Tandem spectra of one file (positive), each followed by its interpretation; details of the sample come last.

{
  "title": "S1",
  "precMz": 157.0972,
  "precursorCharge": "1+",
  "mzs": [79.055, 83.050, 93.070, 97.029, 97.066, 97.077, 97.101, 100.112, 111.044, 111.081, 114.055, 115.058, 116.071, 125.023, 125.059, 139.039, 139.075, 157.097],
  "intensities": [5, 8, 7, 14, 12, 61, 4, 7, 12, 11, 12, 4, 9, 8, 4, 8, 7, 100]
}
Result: Ion C7H13N2O2+, likely [M+H]+ of C7H12N2O2; structure open. Confidence 0.83. tR 0.8 min.
Fragment ions: 79.055 C6H7+ (loss of CH6N2O2); 83.050 C5H7O+ (loss of C2H6N2O); 97.029 C5H5O2+ (loss of C2H8N2); 97.066 C6H9O+ (loss of CH4N2O); 97.077 C5H9N2+ (loss of C2H4O2); 111.044 C6H7O2+ (loss of CH6N2); 114.055 C5H8NO2+ (loss of C2H5N); 116.071 C5H10NO2+ (loss of C2H3N); 157.097 C7H13N2O2+ (precursor)

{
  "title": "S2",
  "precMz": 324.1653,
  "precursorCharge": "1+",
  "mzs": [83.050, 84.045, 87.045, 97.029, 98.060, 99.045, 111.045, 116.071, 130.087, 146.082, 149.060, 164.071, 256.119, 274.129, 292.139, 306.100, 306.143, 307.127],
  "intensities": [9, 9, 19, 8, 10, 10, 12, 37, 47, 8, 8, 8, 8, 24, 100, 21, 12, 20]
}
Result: Ion C13H26NO8+, likely [M+H]+ of C13H25NO8; structure open. tR 1.0 min.

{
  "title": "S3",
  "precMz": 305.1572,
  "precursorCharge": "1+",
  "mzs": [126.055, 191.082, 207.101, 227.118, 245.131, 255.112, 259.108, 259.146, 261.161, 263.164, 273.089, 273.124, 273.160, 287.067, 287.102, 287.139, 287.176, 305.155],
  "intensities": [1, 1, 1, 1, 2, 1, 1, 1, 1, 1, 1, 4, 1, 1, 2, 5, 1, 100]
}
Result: Low-mass fragments fit 126.055 C6H8NO2+. tR 0.7 min.

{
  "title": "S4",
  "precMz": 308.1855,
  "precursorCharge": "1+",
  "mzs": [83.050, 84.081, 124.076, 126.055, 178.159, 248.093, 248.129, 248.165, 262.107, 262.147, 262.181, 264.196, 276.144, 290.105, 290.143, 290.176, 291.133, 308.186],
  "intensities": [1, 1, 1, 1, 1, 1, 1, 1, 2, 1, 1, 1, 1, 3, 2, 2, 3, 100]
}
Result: Ion C17H26NO4+, likely [M+H]+ of C17H25NO4; structure open. This scan alone may not settle the call. Confidence 0.74. tR 0.7 min.
Fragment ions: 83.050 C5H7O+; 84.081 C5H10N+; 124.076 C7H10NO+; 126.055 C6H8NO2+; 178.159 C12H20N+; 248.129 C14H18NO3+ (loss of C3H8O); 248.165 C15H22NO2+ (loss of C2H4O2); 262.181 C16H24NO2+ (loss of CH2O2); 264.196 C16H26NO2+ (loss of CO2); 290.176 C17H24NO3+ (loss of H2O); 308.186 C17H26NO4+ (precursor)

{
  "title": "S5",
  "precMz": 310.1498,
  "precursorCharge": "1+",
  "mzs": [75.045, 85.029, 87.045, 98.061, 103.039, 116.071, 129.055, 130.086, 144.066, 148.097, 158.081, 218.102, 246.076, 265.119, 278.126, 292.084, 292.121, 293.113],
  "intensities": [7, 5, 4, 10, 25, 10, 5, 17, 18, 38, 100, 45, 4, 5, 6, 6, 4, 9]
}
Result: Ion C12H24NO8+, likely [M+H]+ of C12H23NO8; structure open. Confidence 0.90. tR 1.0 min.
Fragment ions: 75.045 C3H7O2+; 85.029 C4H5O2+; 98.061 C5H8NO+; 103.039 C4H7O3+; 116.071 C5H10NO2+; 129.055 C6H9O3+; 130.086 C6H12NO2+; 144.066 C6H10NO3+; 148.097 C6H14NO3+; 158.081 C7H12NO3+; 218.102 C9H16NO5+ (loss of C3H8O3)
Possible structures for C12H23NO8 [M+H]+ (probability): COC1OC(CC2(CO)NCC(O)C2O)C(O)C(O)C1O (0.07); COC1OC(CN2CC(O)C(O)C2CO)C(O)C(O)C1O (0.05); not listed (0.88)

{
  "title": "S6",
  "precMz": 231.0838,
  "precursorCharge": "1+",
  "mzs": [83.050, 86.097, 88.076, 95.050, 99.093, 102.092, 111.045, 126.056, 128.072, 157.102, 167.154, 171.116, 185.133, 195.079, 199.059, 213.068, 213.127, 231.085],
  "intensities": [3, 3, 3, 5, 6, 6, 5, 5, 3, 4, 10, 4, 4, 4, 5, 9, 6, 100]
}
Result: Neutral losses: CH4O to 199.059. Low-mass fragments fit 157.102 C12H13+, 95.050 C6H7O+, 88.076 C4H10NO+. tR 1.0 min.

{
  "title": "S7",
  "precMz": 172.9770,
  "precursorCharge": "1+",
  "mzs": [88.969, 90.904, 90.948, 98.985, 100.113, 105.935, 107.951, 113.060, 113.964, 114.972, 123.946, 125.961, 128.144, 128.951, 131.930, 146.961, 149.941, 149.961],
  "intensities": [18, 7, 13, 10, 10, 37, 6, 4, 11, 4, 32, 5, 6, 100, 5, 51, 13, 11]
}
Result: Likely inorganic or metal-containing ion. Confidence 0.80. tR 0.8 min.

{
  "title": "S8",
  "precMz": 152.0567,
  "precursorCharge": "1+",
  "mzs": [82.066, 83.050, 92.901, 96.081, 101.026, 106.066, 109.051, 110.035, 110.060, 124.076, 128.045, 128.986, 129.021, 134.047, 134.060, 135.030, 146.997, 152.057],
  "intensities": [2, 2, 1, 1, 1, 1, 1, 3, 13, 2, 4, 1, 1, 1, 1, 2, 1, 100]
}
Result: Neutral losses: NH3 to 135.030. Low-mass fragments fit 135.030 C5H3N4O+, 110.060 C6H8NO+, 110.035 C4H4N3O+, 109.051 C4H5N4+, 106.066 C7H8N+, 83.050 C5H7O+, 82.066 C5H8N+. tR 0.8 min.

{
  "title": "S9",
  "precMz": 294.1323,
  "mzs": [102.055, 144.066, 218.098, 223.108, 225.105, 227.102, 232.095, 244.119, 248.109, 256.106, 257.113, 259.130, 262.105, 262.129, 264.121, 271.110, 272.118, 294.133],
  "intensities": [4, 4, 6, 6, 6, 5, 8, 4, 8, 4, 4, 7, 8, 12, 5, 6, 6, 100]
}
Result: Low-mass fragments fit 144.066 C6H10NO3+, 102.055 C4H8NO2+. tR 0.9 min.

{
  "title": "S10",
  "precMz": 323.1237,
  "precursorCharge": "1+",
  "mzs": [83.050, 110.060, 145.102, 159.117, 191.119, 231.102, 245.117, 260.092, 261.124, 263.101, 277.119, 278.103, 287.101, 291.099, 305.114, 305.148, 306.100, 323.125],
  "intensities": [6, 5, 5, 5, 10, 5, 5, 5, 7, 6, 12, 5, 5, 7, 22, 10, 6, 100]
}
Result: Tentative composition C15H19N2O6+. Confidence 0.85. tR 0.9 min.
Fragment ions: 83.050 C5H7O+; 110.060 C6H8NO+; 145.102 C11H13+; 159.117 C12H15+; 191.119 C11H15N2O+; 231.102 C14H15O3+ (loss of CH4N2O3); 260.092 C14H14NO4+ (loss of CH5NO2); 261.124 C14H17N2O3+ (loss of CH2O3); 277.119 C14H17N2O4+ (loss of CH2O2); 278.103 C14H16NO5+ (loss of CH3NO); 291.099 C14H15N2O5+ (loss of CH4O); 305.114 C15H17N2O5+ (loss of H2O); 323.125 C15H19N2O6+ (precursor)

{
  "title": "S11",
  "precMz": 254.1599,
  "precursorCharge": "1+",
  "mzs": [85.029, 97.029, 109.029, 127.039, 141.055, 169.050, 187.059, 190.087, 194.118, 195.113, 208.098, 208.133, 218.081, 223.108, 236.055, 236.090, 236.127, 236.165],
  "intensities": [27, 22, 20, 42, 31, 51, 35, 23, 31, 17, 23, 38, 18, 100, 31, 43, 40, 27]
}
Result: Tentative composition C10H24NO6+. This spectrum alone may not be enough to confirm it. tR 0.9 min.

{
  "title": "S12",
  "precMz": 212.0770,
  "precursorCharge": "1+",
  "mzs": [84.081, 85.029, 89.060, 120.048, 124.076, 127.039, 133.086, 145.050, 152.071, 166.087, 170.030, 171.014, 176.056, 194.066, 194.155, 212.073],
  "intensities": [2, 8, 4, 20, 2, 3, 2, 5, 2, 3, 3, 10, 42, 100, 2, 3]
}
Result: Tentative composition C6H14NO7+. Another ion of the same compound would help confirm this. Confidence 0.80. tR 0.9 min.
Fragment ions: 85.029 C4H5O2+; 176.056 C6H10NO5+ (loss of 2 H2O); 194.066 C6H12NO6+ (loss of H2O)

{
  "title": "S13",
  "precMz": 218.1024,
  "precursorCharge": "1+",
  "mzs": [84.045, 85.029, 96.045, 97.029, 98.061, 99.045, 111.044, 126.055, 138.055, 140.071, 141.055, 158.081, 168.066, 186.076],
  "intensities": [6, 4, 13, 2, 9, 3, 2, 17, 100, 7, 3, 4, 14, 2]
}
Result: Tentatively COC1C(CO)OC(O)C(NC(C)=O)C1O or a related isomer (C9H17NO6, [M+H-H2O]+). Confidence 0.50. tR 0.9 min.
Fragment ions: 84.045 C4H6NO+; 96.045 C5H6NO+; 98.061 C5H8NO+; 126.055 C6H8NO2+ (loss of C3H8O3); 138.055 C7H8NO2+ (loss of C2H8O3); 140.071 C7H10NO2+ (loss of C2H6O3); 158.081 C7H12NO3+ (loss of C2H4O2); 168.066 C8H10NO3+ (loss of CH6O2)
Possible structures for C9H17NO6 [M+H-H2O]+ (probability): COC1C(CO)OC(O)C(NC(C)=O)C1O (0.16); COC1C(O)C(CO)OC(O)C1NC(C)=O (0.16); COCC1OC(O)C(NC(C)=O)C(O)C1O (0.09); Methyl 2-acetamido-2-deoxy-glucopyranoside, COC1OC(CO)C(O)C(O)C1NC(C)=O (0.07); not listed (0.52)

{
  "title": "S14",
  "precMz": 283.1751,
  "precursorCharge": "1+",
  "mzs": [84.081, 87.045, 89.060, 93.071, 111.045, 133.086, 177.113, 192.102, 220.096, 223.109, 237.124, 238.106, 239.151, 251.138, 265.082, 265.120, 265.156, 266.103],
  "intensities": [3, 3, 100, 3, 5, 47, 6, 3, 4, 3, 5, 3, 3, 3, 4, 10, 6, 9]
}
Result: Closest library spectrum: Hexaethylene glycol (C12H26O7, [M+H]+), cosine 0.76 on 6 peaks; too weak to name it. Ranked ion formulas (unconfirmed): C12H27O7+ 0.65. Top candidate: [M+H]+ of C12H26O7. Assuming C12H27O7+: assigned ions: 177.113 C8H17O4+, 111.045 C6H7O2+, 89.060 C4H9O2+. tR 0.7 min.

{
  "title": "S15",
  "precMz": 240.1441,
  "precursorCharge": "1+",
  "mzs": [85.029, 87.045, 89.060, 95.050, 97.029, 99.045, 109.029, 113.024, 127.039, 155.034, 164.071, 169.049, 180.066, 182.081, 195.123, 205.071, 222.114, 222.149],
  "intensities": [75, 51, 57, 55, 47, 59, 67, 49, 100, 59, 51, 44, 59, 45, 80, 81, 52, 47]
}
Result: Tentative composition C9H22NO6+. Another ion of the same compound would help confirm this. tR 0.8 min.

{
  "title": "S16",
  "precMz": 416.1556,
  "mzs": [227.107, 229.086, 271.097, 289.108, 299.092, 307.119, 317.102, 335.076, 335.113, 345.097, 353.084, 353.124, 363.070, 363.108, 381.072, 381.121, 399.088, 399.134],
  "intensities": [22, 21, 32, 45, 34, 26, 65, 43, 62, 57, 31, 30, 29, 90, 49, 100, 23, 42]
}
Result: Ion C18H26NO10+, likely [M+NH4]+ of C18H22O10; structure open. Confidence 0.96. tR 0.7 min.
Fragment ions: 227.107 C15H15O2+; 271.097 C16H15O4+; 289.108 C16H17O5+; 299.092 C17H15O5+; 307.119 C16H19O6+; 317.102 C17H17O6+ (loss of CH9NO4); 335.113 C17H19O7+ (loss of CH7NO3); 345.097 C18H17O7+ (loss of H9NO3); 353.124 C17H21O8+ (loss of CH5NO2); 363.108 C18H19O8+ (loss of 2 H2O + NH3)

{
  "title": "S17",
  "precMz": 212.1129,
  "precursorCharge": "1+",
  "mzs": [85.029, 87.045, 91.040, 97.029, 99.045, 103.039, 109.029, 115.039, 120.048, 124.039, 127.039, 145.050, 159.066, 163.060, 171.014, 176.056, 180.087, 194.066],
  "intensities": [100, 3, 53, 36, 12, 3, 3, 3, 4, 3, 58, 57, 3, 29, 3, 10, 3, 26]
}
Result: Tentatively Methyl beta-galactoside, COC1OC(CO)C(O)C(O)C1O or a related isomer (C7H14O6, [M+NH4]+). Class: Organooxygen compounds. Confidence 0.50. tR 0.7 min.
Fragment ions: 85.029 C4H5O2+; 91.040 C3H7O3+; 97.029 C5H5O2+; 99.045 C5H7O2+; 127.039 C6H7O3+ (loss of CH11NO3); 145.050 C6H9O4+ (loss of CH9NO2); 163.060 C6H11O5+ (loss of CH7NO)
Possible structures for C7H14O6 [M+NH4]+ (probability): Methyl beta-galactoside, COC1OC(CO)C(O)C(O)C1O (0.50); 1-(5-hydroxy-4-methoxy-1,3-dioxan-2-yl)ethane-1,2-diol, COC1OC(C(O)CO)OCC1O (0.11); not listed (0.39)

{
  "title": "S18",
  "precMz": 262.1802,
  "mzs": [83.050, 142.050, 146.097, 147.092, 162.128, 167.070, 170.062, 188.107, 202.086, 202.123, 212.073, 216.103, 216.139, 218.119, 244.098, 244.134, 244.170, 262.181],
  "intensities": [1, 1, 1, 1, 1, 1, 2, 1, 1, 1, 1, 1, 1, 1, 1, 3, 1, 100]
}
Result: Ion C16H24NO2+, likely [M+H]+ of C16H23NO2; structure open. tR 0.7 min.

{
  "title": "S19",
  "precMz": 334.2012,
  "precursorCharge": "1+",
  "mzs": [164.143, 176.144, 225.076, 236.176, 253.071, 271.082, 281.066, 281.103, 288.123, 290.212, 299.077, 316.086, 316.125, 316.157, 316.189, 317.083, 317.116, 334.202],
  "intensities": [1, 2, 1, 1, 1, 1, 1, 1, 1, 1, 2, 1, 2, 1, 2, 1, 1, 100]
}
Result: Tentative composition C19H28NO4+. tR 0.7 min.

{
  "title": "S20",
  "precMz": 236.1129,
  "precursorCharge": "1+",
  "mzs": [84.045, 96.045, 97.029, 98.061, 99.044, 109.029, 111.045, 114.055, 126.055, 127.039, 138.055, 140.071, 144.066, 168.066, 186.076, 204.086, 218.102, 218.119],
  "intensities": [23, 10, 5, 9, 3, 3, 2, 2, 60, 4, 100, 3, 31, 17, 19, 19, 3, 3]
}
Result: Likely Methyl 2-acetamido-2-deoxy-glucopyranoside, COC1OC(CO)C(O)C(O)C1NC(C)=O or a close isomer (C9H17NO6, [M+H]+). Class: Organooxygen compounds. Confidence 0.78. tR 0.8 min.
Fragment ions: 84.045 C4H6NO+; 96.045 C5H6NO+; 97.029 C5H5O2+; 98.061 C5H8NO+; 126.055 C6H8NO2+; 138.055 C7H8NO2+ (loss of C2H10O4); 144.066 C6H10NO3+ (loss of C3H8O3); 168.066 C8H10NO3+ (loss of CH8O3); 186.076 C8H12NO4+ (loss of CH6O2); 204.086 C8H14NO5+ (loss of CH4O)

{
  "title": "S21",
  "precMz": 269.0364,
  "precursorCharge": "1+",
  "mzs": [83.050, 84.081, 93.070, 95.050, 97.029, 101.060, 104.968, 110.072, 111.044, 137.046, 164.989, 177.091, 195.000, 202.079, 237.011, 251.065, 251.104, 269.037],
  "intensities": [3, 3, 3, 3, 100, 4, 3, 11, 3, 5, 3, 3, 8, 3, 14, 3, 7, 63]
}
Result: Ranked ion formulas (unconfirmed): C16H10ClO2+ 0.72; C15H10O3P+ 0.10. Neutral losses: CH4O to 237.011. tR 0.9 min.

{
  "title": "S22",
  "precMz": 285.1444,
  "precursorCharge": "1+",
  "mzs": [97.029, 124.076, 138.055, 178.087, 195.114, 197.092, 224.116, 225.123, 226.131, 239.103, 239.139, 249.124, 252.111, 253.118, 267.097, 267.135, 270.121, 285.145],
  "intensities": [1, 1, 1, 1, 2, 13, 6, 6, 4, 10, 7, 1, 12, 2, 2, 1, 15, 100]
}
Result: [M+H]+ of C13H20N2O5, probably Palythene, CC=CNC1=C(OC)C(=NCC(=O)O)CC(O)(CO)C1. Class: Carboxylic acids and derivatives. Confidence 0.75. tR 0.9 min.
Fragment ions: 97.029 C5H5O2+; 124.076 C7H10NO+; 138.055 C7H8NO2+; 178.087 C10H12NO2+; 195.114 C10H15N2O2+ (loss of C3H6O3); 197.092 C9H13N2O3+ (loss of C4H8O2); 224.116 C11H16N2O3+•; 225.123 C11H17N2O3+ (*N=C1CC(O)(CO)CC(NC=CC)=C1OC); 239.103 C11H15N2O4+ (loss of C2H6O); 239.139 C12H19N2O3+ (loss of CH2O2); 249.124 C13H17N2O3+ (loss of 2 H2O); 252.111 C12H16N2O4+•; 267.135 C13H19N2O4+ (loss of H2O); 270.121 C12H18N2O5+•; 285.145 C13H21N2O5+ (precursor)
Possible structures for C13H20N2O5 [M+H]+ (probability): Palythene, CC=CNC1=C(OC)C(=NCC(=O)O)CC(O)(CO)C1 (0.75); not listed (0.25)

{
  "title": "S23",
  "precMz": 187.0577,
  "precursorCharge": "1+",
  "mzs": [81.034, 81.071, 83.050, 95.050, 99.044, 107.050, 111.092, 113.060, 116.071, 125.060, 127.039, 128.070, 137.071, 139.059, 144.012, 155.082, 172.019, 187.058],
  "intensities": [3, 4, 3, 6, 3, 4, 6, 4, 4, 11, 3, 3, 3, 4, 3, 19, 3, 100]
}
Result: The ion is C6H12NaO5+. This scan alone may not settle the call. tR 0.8 min.

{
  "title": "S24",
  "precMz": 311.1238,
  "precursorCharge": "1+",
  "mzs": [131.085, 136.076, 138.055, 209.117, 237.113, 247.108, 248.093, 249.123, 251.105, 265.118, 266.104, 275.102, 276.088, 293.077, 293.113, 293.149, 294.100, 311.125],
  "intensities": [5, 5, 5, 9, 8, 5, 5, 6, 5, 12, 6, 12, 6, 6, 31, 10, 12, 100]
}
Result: Ion C14H19N2O6+, likely [M+H]+ of C14H18N2O6; structure open. Confidence 0.82. tR 0.9 min.
Fragment ions: 131.085 C10H11+; 136.076 C8H10NO+; 138.055 C7H8NO2+; 209.117 C12H17O3+; 237.113 C13H17O4+ (loss of CH2N2O2); 247.108 C13H15N2O3+ (loss of CH2O2 + H2O); 248.093 C13H14NO4+ (loss of CH5NO2); 249.123 C13H17N2O3+ (loss of CH2O3); 265.118 C13H17N2O4+ (loss of CH2O2); 266.104 C13H16NO5+ (loss of CH3NO); 276.088 C14H14NO5+ (loss of H2O + NH3); 311.125 C14H19N2O6+ (precursor)

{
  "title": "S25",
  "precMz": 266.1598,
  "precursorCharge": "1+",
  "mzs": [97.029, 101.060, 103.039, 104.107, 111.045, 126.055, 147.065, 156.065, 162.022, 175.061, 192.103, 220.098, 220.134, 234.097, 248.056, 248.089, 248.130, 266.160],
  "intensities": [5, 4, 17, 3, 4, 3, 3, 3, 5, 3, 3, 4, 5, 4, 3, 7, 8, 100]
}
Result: Likely magnesium adduct ion: MgC14H23N2Na+. Confidence 0.64. tR 0.9 min.

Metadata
Source given for the study: environmental samples
Acquired on: Q Exactive
Preparation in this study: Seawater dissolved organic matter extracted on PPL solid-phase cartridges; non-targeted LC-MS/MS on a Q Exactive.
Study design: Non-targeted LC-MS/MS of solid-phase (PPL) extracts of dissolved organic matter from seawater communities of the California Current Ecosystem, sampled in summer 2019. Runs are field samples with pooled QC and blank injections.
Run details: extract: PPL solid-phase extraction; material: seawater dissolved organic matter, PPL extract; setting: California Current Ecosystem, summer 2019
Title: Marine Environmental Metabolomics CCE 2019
